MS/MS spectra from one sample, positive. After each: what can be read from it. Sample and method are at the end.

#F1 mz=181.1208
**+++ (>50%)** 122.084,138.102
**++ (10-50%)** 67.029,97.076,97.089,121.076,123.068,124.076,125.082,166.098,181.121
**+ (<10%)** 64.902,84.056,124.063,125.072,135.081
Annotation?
Fragments with one fitting formula: 166.098 C8H12N3O+, 135.081 C9H11O+, 125.082 C5H9N4+, 124.076 C7H10NO+, 84.056 C3H6N3+. tR 0.1 min.

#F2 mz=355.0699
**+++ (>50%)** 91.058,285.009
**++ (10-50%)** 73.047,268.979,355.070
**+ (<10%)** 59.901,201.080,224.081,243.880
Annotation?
Likely siloxane background ion. Estimated probability 0.95. tR 0.1 min.

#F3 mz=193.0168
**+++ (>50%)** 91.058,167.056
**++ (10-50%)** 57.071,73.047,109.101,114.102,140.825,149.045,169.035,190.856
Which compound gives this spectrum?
Likely siloxane background ion. Estimated probability 0.95. tR 0.1 min.

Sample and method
Acquired on: Q Exactive HF
Preparation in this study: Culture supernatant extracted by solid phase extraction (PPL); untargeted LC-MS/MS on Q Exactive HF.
Sample: extract: solid phase extraction (PPL); material: culture supernatant
Data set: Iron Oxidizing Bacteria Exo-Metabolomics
